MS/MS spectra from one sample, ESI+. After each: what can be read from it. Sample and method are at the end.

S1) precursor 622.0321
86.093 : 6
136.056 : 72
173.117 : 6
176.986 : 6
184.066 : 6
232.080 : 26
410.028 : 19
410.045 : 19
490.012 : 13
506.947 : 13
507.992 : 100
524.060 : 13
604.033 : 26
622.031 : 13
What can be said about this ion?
Tentative formulas, best first: C16H22N3O19P2+, score 0.37. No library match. RT 8.2 min.

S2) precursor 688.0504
70.070 : 3
81.033 : 3
86.093 : 3
126.058 : 7
150.052 : 10
168.061 : 17 (C3H10N3O5+)
184.076 : 5
204.076 : 3
206.024 : 5
248.026 : 13
266.040 : 13
284.045 : 100
Best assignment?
Tentative composition C17H29N3O20P3+. Likely class: Pyrimidine nucleotides. This scan alone may not settle the call. RT 8.2 min.

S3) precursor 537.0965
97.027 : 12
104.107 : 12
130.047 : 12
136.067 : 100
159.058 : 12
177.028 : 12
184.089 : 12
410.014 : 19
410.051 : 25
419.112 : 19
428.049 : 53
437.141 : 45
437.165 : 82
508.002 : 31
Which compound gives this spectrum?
Fragments with one fitting formula: 104.107 C5H14NO+. No confident formula. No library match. RT 8.2 min.

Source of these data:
Organism: Homo sapiens
MS platform: ABI Sciex 6600 TripleTOF
Strain: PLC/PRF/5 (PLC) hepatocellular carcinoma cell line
Material: Cultured cells
Genotype: wild type
Sample: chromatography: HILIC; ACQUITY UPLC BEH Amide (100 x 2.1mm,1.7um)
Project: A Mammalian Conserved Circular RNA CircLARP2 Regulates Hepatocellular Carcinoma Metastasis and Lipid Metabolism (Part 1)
